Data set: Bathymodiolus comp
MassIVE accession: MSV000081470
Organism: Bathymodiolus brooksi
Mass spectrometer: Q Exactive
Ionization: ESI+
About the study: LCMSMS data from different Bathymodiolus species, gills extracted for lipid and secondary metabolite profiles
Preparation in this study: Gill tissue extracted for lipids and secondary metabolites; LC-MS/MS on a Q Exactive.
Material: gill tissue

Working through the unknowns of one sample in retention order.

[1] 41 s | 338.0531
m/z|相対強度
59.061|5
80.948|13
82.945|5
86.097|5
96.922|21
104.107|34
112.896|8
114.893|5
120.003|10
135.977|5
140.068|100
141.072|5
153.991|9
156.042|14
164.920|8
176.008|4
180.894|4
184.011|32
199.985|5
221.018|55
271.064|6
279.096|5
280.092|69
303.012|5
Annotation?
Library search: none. No confident formula. Low-mass fragments fit 104.107 C5H14NO+, 86.097 C5H12N+.

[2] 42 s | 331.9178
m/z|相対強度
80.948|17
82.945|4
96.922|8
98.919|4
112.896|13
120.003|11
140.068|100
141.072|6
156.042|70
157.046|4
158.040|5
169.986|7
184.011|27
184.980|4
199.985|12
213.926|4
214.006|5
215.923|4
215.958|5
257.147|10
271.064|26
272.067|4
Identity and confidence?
Likely inorganic or metal-containing ion. This scan alone may not settle the call.

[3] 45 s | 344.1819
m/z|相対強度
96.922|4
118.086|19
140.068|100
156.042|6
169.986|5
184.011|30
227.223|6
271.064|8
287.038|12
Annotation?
Tentative composition C15H26N3O6+. This scan alone may not settle the call.

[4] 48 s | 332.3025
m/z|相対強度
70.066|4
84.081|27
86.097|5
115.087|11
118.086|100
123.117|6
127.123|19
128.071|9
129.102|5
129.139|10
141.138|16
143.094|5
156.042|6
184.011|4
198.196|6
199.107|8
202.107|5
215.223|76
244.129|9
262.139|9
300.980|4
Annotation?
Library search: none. No confident formula. Low-mass fragments fit 129.139 C7H17N2+, 128.071 C6H10NO2+, 127.123 C7H15N2+, 123.117 C9H15+, 118.086 C5H12NO2+, 115.087 C5H11N2O+, 86.097 C5H12N+, 84.081 C5H10N+.

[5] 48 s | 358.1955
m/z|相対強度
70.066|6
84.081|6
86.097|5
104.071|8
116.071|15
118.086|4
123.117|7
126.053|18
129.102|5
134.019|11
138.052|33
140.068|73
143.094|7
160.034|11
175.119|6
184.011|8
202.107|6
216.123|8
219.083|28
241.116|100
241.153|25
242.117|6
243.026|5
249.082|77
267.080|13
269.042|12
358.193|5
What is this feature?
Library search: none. No confident formula. Low-mass fragments fit 129.102 C6H13N2O+, 123.117 C9H15+, 116.071 C5H10NO2+, 104.071 C4H10NO2+, 86.097 C5H12N+, 84.081 C5H10N+, 70.066 C4H8N+.

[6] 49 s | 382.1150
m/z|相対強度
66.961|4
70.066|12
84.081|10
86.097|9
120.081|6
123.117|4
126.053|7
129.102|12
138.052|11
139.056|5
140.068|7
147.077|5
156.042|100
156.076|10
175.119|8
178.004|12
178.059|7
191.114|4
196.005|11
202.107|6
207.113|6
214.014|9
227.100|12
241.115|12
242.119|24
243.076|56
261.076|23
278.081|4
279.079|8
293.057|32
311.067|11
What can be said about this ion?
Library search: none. No confident formula. Low-mass fragments fit 129.102 C6H13N2O+, 120.081 C8H10N+, 86.097 C5H12N+, 84.081 C5H10N+, 70.066 C4H8N+.

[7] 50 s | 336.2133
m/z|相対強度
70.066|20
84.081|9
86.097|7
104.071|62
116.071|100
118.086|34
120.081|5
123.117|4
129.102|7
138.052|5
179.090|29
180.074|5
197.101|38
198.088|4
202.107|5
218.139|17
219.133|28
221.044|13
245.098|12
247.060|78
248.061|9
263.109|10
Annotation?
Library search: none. No confident formula. Low-mass fragments fit 129.102 C6H13N2O+, 120.081 C8H10N+, 118.086 C5H12NO2+, 116.071 C5H10NO2+, 104.071 C4H10NO2+, 86.097 C5H12N+, 84.081 C5H10N+, 70.066 C4H8N+.

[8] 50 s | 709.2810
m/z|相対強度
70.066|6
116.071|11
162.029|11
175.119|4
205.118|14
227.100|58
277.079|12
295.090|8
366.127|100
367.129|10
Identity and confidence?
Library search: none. No confident formula. Low-mass fragments fit 116.071 C5H10NO2+, 70.066 C4H8N+.

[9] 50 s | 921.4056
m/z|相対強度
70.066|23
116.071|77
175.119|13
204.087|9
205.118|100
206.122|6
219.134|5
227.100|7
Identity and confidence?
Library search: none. No confident formula. Low-mass fragments fit 116.071 C5H10NO2+, 70.066 C4H8N+.

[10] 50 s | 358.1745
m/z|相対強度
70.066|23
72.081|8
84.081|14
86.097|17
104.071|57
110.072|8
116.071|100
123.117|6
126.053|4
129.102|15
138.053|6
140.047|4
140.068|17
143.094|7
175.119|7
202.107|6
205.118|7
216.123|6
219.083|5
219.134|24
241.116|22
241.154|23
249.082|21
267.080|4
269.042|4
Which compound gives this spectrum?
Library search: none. No confident formula. Low-mass fragments fit 129.102 C6H13N2O+, 123.117 C9H15+, 116.071 C5H10NO2+, 110.072 C5H8N3+, 104.071 C4H10NO2+, 86.097 C5H12N+, 84.081 C5H10N+, 72.081 C4H10N+, 70.066 C4H8N+.

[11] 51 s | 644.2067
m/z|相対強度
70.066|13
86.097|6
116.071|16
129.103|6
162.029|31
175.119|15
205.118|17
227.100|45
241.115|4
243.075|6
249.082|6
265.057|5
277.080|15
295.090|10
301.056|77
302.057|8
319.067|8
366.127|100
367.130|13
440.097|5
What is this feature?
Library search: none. No confident formula. Low-mass fragments fit 129.103 C6H13N2O+, 116.071 C5H10NO2+, 86.097 C5H12N+, 70.066 C4H8N+.

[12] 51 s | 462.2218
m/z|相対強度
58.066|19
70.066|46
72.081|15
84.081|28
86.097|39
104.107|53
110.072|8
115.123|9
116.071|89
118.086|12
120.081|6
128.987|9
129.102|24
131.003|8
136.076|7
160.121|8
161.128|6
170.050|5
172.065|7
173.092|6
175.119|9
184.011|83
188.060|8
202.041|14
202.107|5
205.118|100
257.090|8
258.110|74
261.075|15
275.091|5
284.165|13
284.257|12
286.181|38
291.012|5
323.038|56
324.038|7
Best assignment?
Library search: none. No confident formula. Low-mass fragments fit 173.092 C7H13N2O3+, 136.076 C8H10NO+, 129.102 C6H13N2O+, 120.081 C8H10N+, 118.086 C5H12NO2+, 116.071 C5H10NO2+, 115.123 C6H15N2+, 110.072 C5H8N3+, 104.107 C5H14NO+, 86.097 C5H12N+, 84.081 C5H10N+, 72.081 C4H10N+, 70.066 C4H8N+.

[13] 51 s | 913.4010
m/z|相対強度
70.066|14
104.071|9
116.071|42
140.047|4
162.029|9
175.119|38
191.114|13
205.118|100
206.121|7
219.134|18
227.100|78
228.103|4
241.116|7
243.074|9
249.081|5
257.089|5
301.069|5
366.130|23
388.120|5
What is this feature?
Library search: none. No confident formula. Low-mass fragments fit 116.071 C5H10NO2+, 104.071 C4H10NO2+, 70.066 C4H8N+.

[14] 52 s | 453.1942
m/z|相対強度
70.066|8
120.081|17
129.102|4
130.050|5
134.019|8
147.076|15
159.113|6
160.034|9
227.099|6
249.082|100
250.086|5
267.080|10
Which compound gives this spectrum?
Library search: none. No confident formula. Low-mass fragments fit 159.113 C7H15N2O2+, 120.081 C8H10N+, 70.066 C4H8N+.

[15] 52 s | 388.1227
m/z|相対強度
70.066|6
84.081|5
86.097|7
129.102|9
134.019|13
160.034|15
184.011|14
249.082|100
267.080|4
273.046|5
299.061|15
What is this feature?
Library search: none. No confident formula. Low-mass fragments fit 129.102 C6H13N2O+, 86.097 C5H12N+, 84.081 C5H10N+, 70.066 C4H8N+.

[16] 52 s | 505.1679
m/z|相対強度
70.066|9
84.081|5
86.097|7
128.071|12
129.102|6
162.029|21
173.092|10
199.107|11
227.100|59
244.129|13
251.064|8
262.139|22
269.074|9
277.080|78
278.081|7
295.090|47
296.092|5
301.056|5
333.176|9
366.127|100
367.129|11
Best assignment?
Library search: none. No confident formula. Low-mass fragments fit 173.092 C7H13N2O3+, 129.102 C6H13N2O+, 128.071 C6H10NO2+, 86.097 C5H12N+, 84.081 C5H10N+, 70.066 C4H8N+.
